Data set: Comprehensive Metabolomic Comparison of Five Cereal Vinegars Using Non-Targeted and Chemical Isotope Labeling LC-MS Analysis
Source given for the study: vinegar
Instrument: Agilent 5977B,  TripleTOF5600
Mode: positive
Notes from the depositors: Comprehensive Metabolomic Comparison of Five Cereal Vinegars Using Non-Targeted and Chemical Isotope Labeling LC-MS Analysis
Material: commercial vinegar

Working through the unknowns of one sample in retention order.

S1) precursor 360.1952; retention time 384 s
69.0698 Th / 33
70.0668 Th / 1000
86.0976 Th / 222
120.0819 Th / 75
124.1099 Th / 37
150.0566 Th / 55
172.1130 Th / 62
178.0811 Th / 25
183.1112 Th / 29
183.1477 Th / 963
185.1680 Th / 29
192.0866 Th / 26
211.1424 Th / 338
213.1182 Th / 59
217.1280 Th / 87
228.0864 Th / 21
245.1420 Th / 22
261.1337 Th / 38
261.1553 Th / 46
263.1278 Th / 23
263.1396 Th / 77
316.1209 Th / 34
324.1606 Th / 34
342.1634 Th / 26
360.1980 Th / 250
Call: Ion formula probably C16H30N3O4S+. The call may need more than this one scan.

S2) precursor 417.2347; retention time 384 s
69.0732 Th / 112
70.0660 Th / 33
72.0809 Th / 115 "C4H10N+"
75.0582 Th / 31
84.0453 Th / 30
86.0965 Th / 1000 "C5H12N+"
143.1176 Th / 379 "C7H15N2O+"
158.0855 Th / 27
171.1127 Th / 453 "C8H15N2O2+"
173.1273 Th / 126
183.1079 Th / 38
201.1215 Th / 111
217.1575 Th / 73
225.1303 Th / 96
229.1010 Th / 54
231.1738 Th / 65
239.1720 Th / 44 "C8H23N4O4+"
247.1281 Th / 356 "C10H19N2O5+"
282.1863 Th / 24
284.1964 Th / 203 "C14H26N3O3+"
304.1433 Th / 155 "C16H20N2O4+•"
304.1564 Th / 99 "C17H22NO4+"
324.1288 Th / 38
369.1308 Th / 68
381.1354 Th / 69
399.1917 Th / 128
399.2254 Th / 43 "C18H31N4O6+ loss of H2O"
417.2316 Th / 435 "precursor"
Call: Ion C18H33N4O7+, likely [M+H]+ of C18H32N4O7; structure open. Estimated probability 0.73.

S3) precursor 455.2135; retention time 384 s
55.0565 Th / 53
70.0665 Th / 232
72.0831 Th / 278
84.0473 Th / 116
102.0507 Th / 72
116.0713 Th / 1000 "C5H10NO2+"
167.0846 Th / 51
177.0525 Th / 53
183.1058 Th / 86
183.1450 Th / 43
188.9786 Th / 33
189.0960 Th / 22
195.0790 Th / 139 "C12H9N3+•"
206.9976 Th / 23
213.0715 Th / 23
213.0860 Th / 93
213.1208 Th / 99 "C5H17N4O5+"
215.1433 Th / 88 "C15H19O+"
241.0835 Th / 252 "C10H13N2O5+"
294.1392 Th / 61
294.1465 Th / 27
312.1547 Th / 211 "C14H22N3O5+"
325.1472 Th / 29
335.0558 Th / 44
340.1660 Th / 176 "C19H22N3O3+"
437.2616 Th / 67
Call: Ion C20H31N4O8+, likely [M+H]+ of C20H30N4O8; structure open. Class: Carboxylic acids and derivatives. Estimated probability 0.73.
Candidates for C20H32N4O9 [M+H-H2O]+, with the chance of each: CC(C)C(NC(=O)C(CCC(=O)O)NC(=O)C(N)CCC(=O)O)C(=O)N1CCCC1C(=O)O (in silico) (18%); not listed (82%)

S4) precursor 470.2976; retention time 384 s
69.0688 Th / 40
70.0657 Th / 93 "C4H8N+"
83.0616 Th / 48 "C4H7N2+"
84.0452 Th / 166 "C4H6NO+"
86.0980 Th / 561
101.0726 Th / 215
116.0711 Th / 151 "C5H10NO2+"
129.0685 Th / 47
131.1187 Th / 40 "C6H15N2O+"
147.0817 Th / 61 "C10H11O+"
181.0983 Th / 74 "C9H13N2O2+"
183.1531 Th / 142
199.1806 Th / 612 "C11H23N2O+"
209.0897 Th / 101
211.1440 Th / 124 "C11H19N2O2+"
225.1237 Th / 69 "C11H17N2O3+"
226.1175 Th / 992
227.1031 Th / 942 "C10H15N2O4+"
227.1741 Th / 422
242.1472 Th / 208 "C6H20N5O5+"
244.1299 Th / 347 "C10H18N3O4+"
245.1286 Th / 41 "C14H17N2O2+"
260.1676 Th / 42
270.1435 Th / 58 "C7H20N5O6+"
327.2367 Th / 55
337.2214 Th / 68
355.2340 Th / 1000 "C17H31N4O4+"
470.2928 Th / 313
Call: Ion C22H40N5O6+, likely [M+H]+ of C22H39N5O6; structure open. Estimated probability 0.89.

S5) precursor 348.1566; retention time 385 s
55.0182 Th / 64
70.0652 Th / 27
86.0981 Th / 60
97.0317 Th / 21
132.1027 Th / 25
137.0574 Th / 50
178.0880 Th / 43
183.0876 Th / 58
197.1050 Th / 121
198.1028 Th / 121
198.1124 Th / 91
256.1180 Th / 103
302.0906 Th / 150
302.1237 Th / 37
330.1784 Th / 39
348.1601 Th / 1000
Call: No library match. No confident formula. By mass alone: 70.0652 C4H8N+, 55.0182 C3H3O+.

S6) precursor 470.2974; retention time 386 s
70.0677 Th / 136
84.0449 Th / 143 "C4H6NO+"
86.0978 Th / 485 "C5H12N+"
101.0725 Th / 255
116.0713 Th / 128 "C5H10NO2+"
130.0532 Th / 35
147.0778 Th / 78 "C5H11N2O3+"
166.0906 Th / 47
177.0539 Th / 51
181.0994 Th / 53
183.1474 Th / 93
199.1797 Th / 471
209.0975 Th / 66 "C15H13O+"
211.1467 Th / 110
225.1208 Th / 92 "C6H17N4O5+"
226.1176 Th / 1000
227.0762 Th / 40
227.1033 Th / 660 "C10H15N2O4+"
227.1748 Th / 360
242.1457 Th / 133 "C6H20N5O5+"
242.1551 Th / 44 "C16H20NO+"
244.1310 Th / 213 "C10H18N3O4+"
260.1565 Th / 74
324.2275 Th / 79 "C17H30N3O3+"
337.2219 Th / 31
349.2045 Th / 53
355.2311 Th / 911
367.2029 Th / 36
Call: Ion C22H40N5O6+, likely [M+H]+ of C22H39N5O6; structure open. Estimated probability 0.89.

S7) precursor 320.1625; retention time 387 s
56.0568 Th / 82
70.0682 Th / 744
74.0586 Th / 125
77.0396 Th / 176 "C6H5+"
84.0479 Th / 150
86.0967 Th / 573 "C5H12N+"
102.0553 Th / 110 "C4H8NO2+"
104.0596 Th / 111
120.0788 Th / 200
127.0865 Th / 513 "C6H11N2O+"
128.0685 Th / 165
133.0347 Th / 420
143.1182 Th / 1000 "C7H15N2O+"
150.0563 Th / 268 "C8H8NO2+"
155.0802 Th / 272
159.0925 Th / 92 "C10H11N2+"
166.0813 Th / 94
169.0572 Th / 95
171.0933 Th / 214 "C11H11N2+"
172.0715 Th / 143 "C6H10N3O3+"
173.0736 Th / 96 "C7H13N2OS+"
189.0903 Th / 200
217.1070 Th / 161
228.1122 Th / 55
241.1406 Th / 226
259.0889 Th / 234 "C11H17NO4S+•"
302.1096 Th / 190
302.1426 Th / 253
Call: Ion C13H26N3O4S+, likely [M+H]+ of C13H25N3O4S; structure open. Estimated probability 0.81.
Candidates for C13H25N3O4S [M+H]+, with the chance of each: Ala-Val-Met, CSCCC(NC(=O)C(NC(=O)C(C)N)C(C)C)C(=O)O (10%); Gly-Leu-Met, CSCCC(NC(=O)C(CC(C)C)NC(=O)CN)C(=O)O (8%); Val-Ala-Met, CSCCC(NC(=O)C(C)NC(=O)C(N)C(C)C)C(=O)O (8%); Gly-Ile-Met, CCC(C)C(NC(=O)CN)C(=O)NC(CCSC)C(=O)O (8%); Leu-Gly-Met, CSCCC(NC(=O)CNC(=O)C(N)CC(C)C)C(=O)O (7%); not listed (59%)

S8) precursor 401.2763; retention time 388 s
55.0596 Th / 37
70.0672 Th / 63
72.0817 Th / 252 "C4H10N+"
84.0427 Th / 38
86.0968 Th / 239 "C5H12N+"
119.0521 Th / 73
147.0399 Th / 30
171.1481 Th / 492
174.0903 Th / 50
175.0938 Th / 55
176.0502 Th / 44
176.0933 Th / 89 "C7H14NO4+"
185.1623 Th / 88
186.0905 Th / 71
199.1448 Th / 264 "C10H19N2O2+"
203.1179 Th / 42 "C12H15N2O+"
203.1417 Th / 388 "C12H17N3+•"
216.1032 Th / 105 "C13H14NO2+"
217.1048 Th / 132
220.1048 Th / 53
221.1006 Th / 96
244.0950 Th / 821 "C9H14N3O5+"
245.0992 Th / 1000
268.1643 Th / 72
269.0296 Th / 34
288.2003 Th / 43
312.2351 Th / 44
383.1418 Th / 82
Call: Ion C19H37N4O5+, likely [M+H]+ of C19H36N4O5; structure open. A better scan would help confirm this. Estimated probability 0.82.
Candidates for C19H36N4O5 [M+H]+, with the chance of each: CCC(C)C(NC(=O)C(NC(=O)C(N)C(C)C)C(C)C)C(=O)NC(C)C(=O)O (11%); CCC(C)C(NC(=O)C(C)NC(=O)C(NC(=O)C(N)C(C)C)C(C)C)C(=O)O (in silico) (5%); CC(C)CC(NC(=O)C(C)NC(=O)C(NC(=O)C(N)C(C)C)C(C)C)C(=O)O (in silico) (4%); not listed (80%)

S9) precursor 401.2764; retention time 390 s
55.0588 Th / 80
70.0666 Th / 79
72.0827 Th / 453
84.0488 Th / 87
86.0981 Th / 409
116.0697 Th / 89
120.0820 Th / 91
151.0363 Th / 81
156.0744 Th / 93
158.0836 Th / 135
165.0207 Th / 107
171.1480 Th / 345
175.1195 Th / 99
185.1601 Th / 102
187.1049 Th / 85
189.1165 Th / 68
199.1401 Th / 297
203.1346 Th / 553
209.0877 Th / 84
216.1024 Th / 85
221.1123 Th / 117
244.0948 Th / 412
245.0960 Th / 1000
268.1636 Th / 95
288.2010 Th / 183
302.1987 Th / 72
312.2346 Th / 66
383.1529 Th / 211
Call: The ion is C19H37N4O5+. A better scan would help confirm this. Much of the strong signal is not assigned to this ion.

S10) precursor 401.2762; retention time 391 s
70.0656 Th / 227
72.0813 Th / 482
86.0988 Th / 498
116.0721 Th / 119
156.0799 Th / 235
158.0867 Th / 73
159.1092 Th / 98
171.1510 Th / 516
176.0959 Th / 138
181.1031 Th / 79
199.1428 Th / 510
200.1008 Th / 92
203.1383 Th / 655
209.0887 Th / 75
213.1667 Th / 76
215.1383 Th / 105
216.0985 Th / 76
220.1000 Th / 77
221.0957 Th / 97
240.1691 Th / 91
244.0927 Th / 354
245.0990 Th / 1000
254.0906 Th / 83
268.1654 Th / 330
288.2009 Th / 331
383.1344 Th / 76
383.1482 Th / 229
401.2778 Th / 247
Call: The ion is C19H37N4O5+. A better scan would help confirm this.

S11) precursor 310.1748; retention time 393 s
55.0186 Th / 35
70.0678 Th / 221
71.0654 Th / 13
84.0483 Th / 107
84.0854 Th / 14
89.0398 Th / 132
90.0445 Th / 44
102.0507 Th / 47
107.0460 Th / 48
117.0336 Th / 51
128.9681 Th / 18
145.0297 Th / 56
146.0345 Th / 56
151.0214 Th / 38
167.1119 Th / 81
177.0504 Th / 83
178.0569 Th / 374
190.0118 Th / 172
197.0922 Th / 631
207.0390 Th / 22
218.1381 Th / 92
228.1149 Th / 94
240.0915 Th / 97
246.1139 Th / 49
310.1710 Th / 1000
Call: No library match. No confident formula. By mass alone: 89.0398 C7H5+, 55.0186 C3H3O+.

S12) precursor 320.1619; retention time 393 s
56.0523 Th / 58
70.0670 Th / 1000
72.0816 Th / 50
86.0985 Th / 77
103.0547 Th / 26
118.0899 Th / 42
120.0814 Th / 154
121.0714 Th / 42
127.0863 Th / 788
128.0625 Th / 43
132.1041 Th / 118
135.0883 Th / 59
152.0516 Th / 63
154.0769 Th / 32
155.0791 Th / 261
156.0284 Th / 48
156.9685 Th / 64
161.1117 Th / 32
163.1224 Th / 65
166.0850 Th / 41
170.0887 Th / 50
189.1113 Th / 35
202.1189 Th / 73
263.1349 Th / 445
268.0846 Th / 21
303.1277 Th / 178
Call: Ion formula probably C16H22N3O4+. A better scan would help confirm this. Much of the strong signal is not assigned to this ion.

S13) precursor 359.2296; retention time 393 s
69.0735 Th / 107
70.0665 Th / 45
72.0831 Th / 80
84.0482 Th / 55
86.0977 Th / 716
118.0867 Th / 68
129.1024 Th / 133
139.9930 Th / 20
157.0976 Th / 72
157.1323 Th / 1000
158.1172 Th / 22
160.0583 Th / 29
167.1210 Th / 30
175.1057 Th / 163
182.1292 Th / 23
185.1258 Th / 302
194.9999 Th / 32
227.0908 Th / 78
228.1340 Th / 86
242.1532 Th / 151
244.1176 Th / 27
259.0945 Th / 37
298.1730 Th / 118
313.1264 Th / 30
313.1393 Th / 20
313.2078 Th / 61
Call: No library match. No confident formula. By mass alone: 118.0867 C5H12NO2+, 86.0977 C5H12N+.

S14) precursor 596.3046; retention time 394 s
70.0677 Th / 100
84.0470 Th / 62
86.0985 Th / 30
101.0727 Th / 56
129.0658 Th / 52 "C5H9N2O2+"
147.0759 Th / 61
181.0953 Th / 40
195.0723 Th / 32
208.1052 Th / 31
209.0873 Th / 58
212.1006 Th / 63
222.0882 Th / 61 "C10H12N3O3+"
223.0692 Th / 34
229.1541 Th / 1000
240.0966 Th / 318
244.1283 Th / 502
257.1205 Th / 36
310.1771 Th / 29
339.1997 Th / 69 "C11H27N6O6+"
340.1831 Th / 58
351.1265 Th / 58 "C10H19N6O8+"
357.2135 Th / 103
368.1555 Th / 480
465.2017 Th / 94
516.2371 Th / 40
550.3054 Th / 47
578.2930 Th / 63 "C26H40N7O8+ loss of H2O"
596.2993 Th / 417 "precursor"
Call: Ion C26H42N7O9+, likely [M+H]+ of C26H41N7O9; structure open. A better scan would help confirm this. Estimated probability 0.91.

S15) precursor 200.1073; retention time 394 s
50.0186 Th / 29
51.0270 Th / 83
77.0405 Th / 536
79.0558 Th / 365
96.0445 Th / 28
103.0553 Th / 277 "C8H7+ loss of C5H7NO"
105.0702 Th / 1000 "C8H9+ loss of C5H5NO"
200.1066 Th / 193 "precursor"
Call: Ion formula probably C13H14NO+. The call may need more than this one scan. Estimated probability 0.76.
